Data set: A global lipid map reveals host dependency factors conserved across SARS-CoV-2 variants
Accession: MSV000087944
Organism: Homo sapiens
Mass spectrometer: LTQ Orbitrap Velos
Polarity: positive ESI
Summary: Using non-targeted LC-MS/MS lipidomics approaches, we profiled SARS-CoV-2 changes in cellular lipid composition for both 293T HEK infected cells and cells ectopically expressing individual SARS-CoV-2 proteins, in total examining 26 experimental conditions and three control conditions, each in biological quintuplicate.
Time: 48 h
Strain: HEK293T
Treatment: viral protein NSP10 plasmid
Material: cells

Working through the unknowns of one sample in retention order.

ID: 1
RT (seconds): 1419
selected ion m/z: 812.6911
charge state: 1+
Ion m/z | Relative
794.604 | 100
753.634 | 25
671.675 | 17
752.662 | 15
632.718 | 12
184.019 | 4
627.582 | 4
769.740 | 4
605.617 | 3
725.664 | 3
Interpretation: Tentative composition C48H92NO8+. What was isolated is the M+2 isotope of that ion.

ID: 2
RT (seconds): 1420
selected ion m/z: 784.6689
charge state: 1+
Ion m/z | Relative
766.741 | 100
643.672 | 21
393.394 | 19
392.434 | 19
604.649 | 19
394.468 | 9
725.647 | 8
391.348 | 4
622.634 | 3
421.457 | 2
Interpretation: Tentative composition C46H90NO8+. Some main peaks are unassigned, so the spectrum may be mixed.

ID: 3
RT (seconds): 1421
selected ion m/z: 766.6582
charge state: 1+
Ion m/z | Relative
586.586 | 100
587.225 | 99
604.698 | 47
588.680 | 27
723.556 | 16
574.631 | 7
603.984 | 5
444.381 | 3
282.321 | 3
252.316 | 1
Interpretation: Ion formula C46H88NO7+; adduct and structure open. A better scan would help confirm this. Some main peaks are unassigned, so the spectrum may be mixed.

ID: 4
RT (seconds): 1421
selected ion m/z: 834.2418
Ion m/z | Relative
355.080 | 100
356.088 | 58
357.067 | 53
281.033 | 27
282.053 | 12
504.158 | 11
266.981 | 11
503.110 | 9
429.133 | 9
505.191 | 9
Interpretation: Reads as siloxane background ion. A better scan would help confirm this.

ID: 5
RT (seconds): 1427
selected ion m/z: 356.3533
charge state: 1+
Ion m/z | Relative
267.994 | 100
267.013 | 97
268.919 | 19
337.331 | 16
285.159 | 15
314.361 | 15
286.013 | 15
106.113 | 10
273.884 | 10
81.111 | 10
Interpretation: Ion formula C22H46NO2+; adduct and structure open. Some main peaks are unassigned, so the spectrum may be mixed.

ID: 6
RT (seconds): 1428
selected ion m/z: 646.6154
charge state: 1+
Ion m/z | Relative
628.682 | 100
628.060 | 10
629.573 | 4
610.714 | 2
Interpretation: Ion formula C42H80NO3+; adduct and structure open. A better scan would help confirm this. Some main peaks are unassigned, so the spectrum may be mixed.

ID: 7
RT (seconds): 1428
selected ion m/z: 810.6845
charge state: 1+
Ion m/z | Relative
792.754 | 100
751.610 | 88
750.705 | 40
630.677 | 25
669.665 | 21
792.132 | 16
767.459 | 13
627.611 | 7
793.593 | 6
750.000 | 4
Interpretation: Precursor loses C3H9N to 751.610. Tentative composition C48H92NO8+. A better scan would help confirm this. Some main peaks are unassigned, so the spectrum may be mixed.

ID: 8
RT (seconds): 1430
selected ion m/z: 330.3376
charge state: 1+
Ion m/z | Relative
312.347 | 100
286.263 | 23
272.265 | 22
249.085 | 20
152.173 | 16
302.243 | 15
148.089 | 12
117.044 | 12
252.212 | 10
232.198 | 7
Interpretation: Ion formula C20H44NO2+; adduct and structure open. Some main peaks are unassigned, so the spectrum may be mixed.

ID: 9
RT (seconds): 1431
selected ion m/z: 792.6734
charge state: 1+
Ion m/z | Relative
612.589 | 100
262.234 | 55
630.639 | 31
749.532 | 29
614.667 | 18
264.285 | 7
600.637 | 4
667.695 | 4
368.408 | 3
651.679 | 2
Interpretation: Tentative composition C48H90NO7+. A better scan would help confirm this.

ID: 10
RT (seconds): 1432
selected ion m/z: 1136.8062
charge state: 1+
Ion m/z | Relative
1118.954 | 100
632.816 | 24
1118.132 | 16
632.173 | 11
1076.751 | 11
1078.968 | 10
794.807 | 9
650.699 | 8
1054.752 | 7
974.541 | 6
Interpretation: Tentative composition C60H114NO18+. A better scan would help confirm this. Some main peaks are unassigned, so the spectrum may be mixed.

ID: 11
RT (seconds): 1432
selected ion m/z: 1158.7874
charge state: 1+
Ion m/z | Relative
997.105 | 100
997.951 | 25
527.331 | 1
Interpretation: Tentative composition C60H113NNaO18+. This ion alone may not settle the call.

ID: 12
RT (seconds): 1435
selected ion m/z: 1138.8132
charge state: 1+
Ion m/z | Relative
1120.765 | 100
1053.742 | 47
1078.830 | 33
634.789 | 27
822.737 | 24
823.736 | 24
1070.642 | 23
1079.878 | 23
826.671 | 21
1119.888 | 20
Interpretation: Tentative composition C60H114NO18+. What was isolated is the M+2 isotope of that ion.

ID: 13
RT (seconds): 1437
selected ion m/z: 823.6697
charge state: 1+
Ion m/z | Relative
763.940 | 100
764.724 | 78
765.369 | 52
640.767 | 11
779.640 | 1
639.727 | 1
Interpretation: Ion formula C46H93N2NaO6P+; adduct and structure open. A better scan would help confirm this. Some main peaks are unassigned, so the spectrum may be mixed.

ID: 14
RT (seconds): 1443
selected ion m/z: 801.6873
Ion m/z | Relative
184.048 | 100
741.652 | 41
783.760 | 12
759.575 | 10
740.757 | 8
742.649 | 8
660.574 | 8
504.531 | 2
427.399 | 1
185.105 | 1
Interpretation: Tentative composition C46H94N2O6P+. A better scan would help confirm this.

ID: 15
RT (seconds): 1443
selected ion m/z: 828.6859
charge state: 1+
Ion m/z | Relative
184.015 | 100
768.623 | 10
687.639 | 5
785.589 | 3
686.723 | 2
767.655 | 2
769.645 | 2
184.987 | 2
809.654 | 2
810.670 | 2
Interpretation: Tentative composition C48H95NO7P+. A better scan would help confirm this.

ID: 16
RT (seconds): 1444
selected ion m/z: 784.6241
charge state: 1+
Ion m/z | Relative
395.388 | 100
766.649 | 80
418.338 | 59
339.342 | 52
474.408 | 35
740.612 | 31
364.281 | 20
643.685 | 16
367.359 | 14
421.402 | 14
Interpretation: Likely the lipid PE O-40:3 (C45H86NO7P, [M+H]+). A better scan would help confirm this.

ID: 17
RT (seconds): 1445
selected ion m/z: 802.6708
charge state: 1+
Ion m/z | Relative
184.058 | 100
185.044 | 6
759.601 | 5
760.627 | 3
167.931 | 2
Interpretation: Tentative composition C46H93NO7P+. A better scan would help confirm this.

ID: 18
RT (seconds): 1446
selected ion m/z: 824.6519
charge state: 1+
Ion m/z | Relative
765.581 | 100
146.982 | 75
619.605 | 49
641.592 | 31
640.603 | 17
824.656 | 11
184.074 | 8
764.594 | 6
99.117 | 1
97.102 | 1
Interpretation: Precursor loses C3H9N to 765.581. Tentative composition C46H92NNaO7P+. Likely class: Glycerophospholipids.

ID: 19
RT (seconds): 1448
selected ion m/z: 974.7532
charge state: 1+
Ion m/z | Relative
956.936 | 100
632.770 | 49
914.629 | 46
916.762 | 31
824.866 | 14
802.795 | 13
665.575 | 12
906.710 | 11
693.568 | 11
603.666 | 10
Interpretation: Tentative composition C54H104NO13+. A better scan would help confirm this.

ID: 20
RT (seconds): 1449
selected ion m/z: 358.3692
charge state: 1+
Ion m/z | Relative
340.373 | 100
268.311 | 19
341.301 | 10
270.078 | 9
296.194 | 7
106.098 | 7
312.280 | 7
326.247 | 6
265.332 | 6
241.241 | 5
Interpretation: Tentative composition C22H48NO2+.

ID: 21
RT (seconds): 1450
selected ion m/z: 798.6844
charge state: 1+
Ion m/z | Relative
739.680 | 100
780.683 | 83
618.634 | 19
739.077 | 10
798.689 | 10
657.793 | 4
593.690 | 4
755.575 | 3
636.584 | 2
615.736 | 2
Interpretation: Tentative composition C47H92NO8+.

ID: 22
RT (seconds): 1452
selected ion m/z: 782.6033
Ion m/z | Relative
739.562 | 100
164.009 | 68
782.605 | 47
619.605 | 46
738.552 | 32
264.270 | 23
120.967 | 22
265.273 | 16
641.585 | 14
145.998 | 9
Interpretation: Precursor loses C2H8NO4P to 641.585. Tentatively the lipid PE O-38:1 (C43H86NO7P, [M+Na]+).

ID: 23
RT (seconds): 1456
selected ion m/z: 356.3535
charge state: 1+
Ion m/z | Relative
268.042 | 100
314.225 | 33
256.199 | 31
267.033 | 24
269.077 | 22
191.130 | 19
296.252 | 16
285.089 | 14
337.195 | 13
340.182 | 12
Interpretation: Tentative composition C22H46NO2+. Some main peaks are unassigned, so the spectrum may be mixed.

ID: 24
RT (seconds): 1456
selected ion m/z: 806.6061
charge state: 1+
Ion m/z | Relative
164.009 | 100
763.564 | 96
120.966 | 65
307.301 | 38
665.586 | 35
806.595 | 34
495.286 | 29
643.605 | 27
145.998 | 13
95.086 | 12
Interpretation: Precursor loses C2H8NO4P to 665.586. Tentative composition C45H86NNaO7P+. Likely class: Glycerophospholipids.

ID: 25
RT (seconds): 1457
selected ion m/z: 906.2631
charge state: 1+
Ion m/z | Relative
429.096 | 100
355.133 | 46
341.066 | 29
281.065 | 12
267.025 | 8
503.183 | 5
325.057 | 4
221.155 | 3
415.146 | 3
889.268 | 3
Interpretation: Reads as siloxane background ion. A better scan would help confirm this.

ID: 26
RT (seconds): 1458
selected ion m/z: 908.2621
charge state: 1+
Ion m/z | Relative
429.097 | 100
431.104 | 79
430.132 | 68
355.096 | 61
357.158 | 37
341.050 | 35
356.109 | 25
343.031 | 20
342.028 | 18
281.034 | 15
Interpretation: Reads as siloxane background ion. A better scan would help confirm this.

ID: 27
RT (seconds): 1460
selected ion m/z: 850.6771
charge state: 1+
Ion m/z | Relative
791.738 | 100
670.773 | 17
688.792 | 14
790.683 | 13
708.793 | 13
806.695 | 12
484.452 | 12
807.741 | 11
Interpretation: Tentative composition C48H93NNaO9+. This ion alone may not settle the call.

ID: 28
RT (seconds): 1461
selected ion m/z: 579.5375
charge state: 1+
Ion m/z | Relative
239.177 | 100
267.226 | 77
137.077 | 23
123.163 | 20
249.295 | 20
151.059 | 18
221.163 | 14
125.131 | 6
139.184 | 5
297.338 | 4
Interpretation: Ion formula C37H71O4+; adduct and structure open. A better scan would help confirm this.

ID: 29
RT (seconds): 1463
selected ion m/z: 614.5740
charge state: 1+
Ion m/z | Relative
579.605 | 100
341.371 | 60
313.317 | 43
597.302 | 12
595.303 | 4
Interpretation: Tentative composition C37H76NO5+. Some main peaks are unassigned, so the spectrum may be mixed.

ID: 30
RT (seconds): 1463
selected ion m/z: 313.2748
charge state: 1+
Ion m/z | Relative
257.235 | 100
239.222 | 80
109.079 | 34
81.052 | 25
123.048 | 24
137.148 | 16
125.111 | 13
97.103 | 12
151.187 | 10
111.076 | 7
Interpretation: Tentative composition C19H37O3+. A better scan would help confirm this. Some main peaks are unassigned, so the spectrum may be mixed.

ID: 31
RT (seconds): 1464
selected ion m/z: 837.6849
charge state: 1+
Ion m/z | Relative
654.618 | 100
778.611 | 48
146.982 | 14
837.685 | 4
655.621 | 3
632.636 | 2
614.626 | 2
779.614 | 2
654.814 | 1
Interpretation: Precursor loses C3H9N to 778.611. Likely the lipid SM 42:1;O2 (C47H95N2O6P, [M+Na]+).

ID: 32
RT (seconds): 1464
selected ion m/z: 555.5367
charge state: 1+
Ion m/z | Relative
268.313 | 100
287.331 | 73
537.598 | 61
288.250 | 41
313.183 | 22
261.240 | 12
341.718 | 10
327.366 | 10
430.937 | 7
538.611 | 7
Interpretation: Tentative composition C35H71O4+. This ion alone may not settle the call. Some main peaks are unassigned, so the spectrum may be mixed.

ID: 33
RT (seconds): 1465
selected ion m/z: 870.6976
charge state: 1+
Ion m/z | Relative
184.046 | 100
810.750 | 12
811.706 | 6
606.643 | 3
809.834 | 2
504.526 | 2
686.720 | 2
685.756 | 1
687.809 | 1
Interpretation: Tentative composition C50H97NO8P+.

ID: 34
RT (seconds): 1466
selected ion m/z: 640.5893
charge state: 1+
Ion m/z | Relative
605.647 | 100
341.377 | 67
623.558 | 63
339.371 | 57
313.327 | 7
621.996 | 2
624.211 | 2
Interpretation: Ion formula C39H78NO5+; adduct and structure open. A better scan would help confirm this. Some main peaks are unassigned, so the spectrum may be mixed.
